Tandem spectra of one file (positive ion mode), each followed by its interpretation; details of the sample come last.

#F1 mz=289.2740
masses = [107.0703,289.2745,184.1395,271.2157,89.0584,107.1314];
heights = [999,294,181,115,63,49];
ann = ["C4H11O3+ (C13H26 lost)","precursor","","","",""]
Result: Tentative composition C17H37O3+. Confidence 0.83. RT 7.0 min.
Structure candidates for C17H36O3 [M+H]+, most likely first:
  2-(2-tridecan-5-yloxyethoxy)ethanol, CCCCCCCCC(CCCC)OCCOCCO 0.09
  2-(2-tridecan-6-yloxyethoxy)ethanol, CCCCCCCC(CCCCC)OCCOCCO 0.05
  2-(2-tridecan-3-yloxyethoxy)ethanol, CCCCCCCCCCC(CC)OCCOCCO 0.05
  not listed 0.81

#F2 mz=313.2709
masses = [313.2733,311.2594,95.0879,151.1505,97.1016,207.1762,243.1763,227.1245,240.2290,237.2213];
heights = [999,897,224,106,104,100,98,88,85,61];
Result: Tentative composition C19H37O3+. This scan alone may not settle the call. RT 7.0 min.

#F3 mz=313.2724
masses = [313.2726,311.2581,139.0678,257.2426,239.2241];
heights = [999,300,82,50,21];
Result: Tentative composition C19H37O3+. RT 7.0 min.

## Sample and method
Organism: Homo sapiens
MS platform: maXis
Preparation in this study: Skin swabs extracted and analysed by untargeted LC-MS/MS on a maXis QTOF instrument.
Clinical group: psoriasis
Material: skin swab
Study: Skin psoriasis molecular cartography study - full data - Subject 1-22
